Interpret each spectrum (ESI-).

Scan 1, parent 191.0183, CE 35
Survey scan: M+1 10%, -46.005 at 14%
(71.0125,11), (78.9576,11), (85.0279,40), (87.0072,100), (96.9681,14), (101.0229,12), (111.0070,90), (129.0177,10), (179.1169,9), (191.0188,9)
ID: Ion formula C6H7O7-; adduct and structure open. A better scan would help confirm this. Some main peaks are unassigned, so the spectrum may be mixed. tR 529 s.

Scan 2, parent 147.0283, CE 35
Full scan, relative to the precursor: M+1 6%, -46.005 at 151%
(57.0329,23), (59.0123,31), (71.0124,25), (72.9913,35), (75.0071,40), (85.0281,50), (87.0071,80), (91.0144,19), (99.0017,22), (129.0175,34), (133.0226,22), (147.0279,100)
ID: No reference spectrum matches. Formula: undetermined. Mass differences fit H2O to 129.0175, C2H4O2 to 87.0071. tR 532 s.

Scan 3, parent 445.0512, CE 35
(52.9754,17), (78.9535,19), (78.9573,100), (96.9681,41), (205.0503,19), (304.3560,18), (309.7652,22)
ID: Best ion formula, uncertain: C11H19N4O11P2-. Some main peaks are unassigned, so the spectrum may be mixed. tR 532 s.

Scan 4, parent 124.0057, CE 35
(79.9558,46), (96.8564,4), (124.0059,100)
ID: Reads as inorganic or metal-containing ion. A better scan would help confirm this. Confidence 0.78. tR 545 s.

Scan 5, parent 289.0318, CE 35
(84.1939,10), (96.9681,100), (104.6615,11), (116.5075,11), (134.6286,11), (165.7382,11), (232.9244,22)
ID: Ion formula C7H14O10P-; adduct and structure open. A better scan would help confirm this. Some main peaks are unassigned, so the spectrum may be mixed. tR 549 s.

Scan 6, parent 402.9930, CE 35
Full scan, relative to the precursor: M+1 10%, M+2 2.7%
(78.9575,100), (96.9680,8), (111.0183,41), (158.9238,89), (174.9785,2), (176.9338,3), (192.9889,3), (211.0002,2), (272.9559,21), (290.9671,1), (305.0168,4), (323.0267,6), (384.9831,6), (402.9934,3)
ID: [M-H]- of C9H14N2O12P2, probably Uridine 5'-diphosphate, O=c1ccn(C2OC(COP(=O)(O)OP(=O)(O)O)C(O)C2O)c(=O)[nH]1. Some main peaks are unassigned, so the spectrum may be mixed. tR 552 s.

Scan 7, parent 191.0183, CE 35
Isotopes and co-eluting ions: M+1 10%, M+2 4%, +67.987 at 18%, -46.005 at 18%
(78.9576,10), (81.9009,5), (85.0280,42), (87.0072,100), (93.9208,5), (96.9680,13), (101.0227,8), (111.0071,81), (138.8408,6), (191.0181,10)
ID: Best ion formula, uncertain: C6H7O7-. A better scan would help confirm this. Some main peaks are unassigned, so the spectrum may be mixed. tR 552 s.

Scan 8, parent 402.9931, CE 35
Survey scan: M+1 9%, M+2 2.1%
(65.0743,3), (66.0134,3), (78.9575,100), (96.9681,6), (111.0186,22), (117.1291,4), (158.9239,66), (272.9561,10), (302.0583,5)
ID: [M-H]- of C9H14N2O12P2, probably Uridine 5'-diphosphate, O=c1ccn(C2OC(COP(=O)(O)OP(=O)(O)O)C(O)C2O)c(=O)[nH]1. Some main peaks are unassigned, so the spectrum may be mixed. tR 576 s.

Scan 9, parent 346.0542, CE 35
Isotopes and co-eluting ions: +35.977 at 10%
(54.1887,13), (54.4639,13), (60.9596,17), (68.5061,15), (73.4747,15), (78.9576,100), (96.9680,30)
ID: Ion C10H13N5O7P-, likely [M-H]- of C10H14N5O7P; structure open. Some main peaks are unassigned, so the spectrum may be mixed. tR 580 s.

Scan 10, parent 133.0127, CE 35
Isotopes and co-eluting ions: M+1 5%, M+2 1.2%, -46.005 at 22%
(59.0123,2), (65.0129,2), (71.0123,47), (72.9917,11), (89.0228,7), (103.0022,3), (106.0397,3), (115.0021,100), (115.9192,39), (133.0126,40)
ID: Ion formula C4H5O5-; adduct and structure open. This ion alone may not settle the call. tR 580 s.

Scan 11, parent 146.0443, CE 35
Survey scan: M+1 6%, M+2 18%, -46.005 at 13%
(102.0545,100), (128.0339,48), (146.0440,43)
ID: Best ion formula, uncertain: C5H8NO4-. A better scan would help confirm this. tR 583 s.

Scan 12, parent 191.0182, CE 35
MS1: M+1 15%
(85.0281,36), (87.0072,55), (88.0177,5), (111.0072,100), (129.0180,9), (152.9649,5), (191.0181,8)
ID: Ion formula C6H7O7-; adduct and structure open. A better scan would help confirm this. Some main peaks are unassigned, so the spectrum may be mixed. tR 586 s.

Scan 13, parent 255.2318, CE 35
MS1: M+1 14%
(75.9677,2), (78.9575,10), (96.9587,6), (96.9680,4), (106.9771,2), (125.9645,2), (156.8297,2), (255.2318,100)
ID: Best ion formula, uncertain: C16H31O2-. tR 593 s.

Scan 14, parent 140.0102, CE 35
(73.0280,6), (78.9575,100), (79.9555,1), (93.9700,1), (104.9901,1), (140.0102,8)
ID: Best ion formula, uncertain: C2H7NO4P-. A better scan would help confirm this. Some main peaks are unassigned, so the spectrum may be mixed. tR 593 s.

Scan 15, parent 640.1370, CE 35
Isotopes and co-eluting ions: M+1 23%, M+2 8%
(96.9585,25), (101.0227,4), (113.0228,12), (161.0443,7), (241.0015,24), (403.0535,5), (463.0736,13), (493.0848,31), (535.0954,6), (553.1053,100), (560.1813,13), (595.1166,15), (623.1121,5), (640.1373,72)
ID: Best ion formula, uncertain: C20H34NO20S-. Confidence 0.59. tR 593 s.

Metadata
Organism: Mus musculus
MS platform: Thermo Q Exactive Orbitrap
Method: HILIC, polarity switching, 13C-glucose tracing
Genotype: wild type
Material: placenta
Sample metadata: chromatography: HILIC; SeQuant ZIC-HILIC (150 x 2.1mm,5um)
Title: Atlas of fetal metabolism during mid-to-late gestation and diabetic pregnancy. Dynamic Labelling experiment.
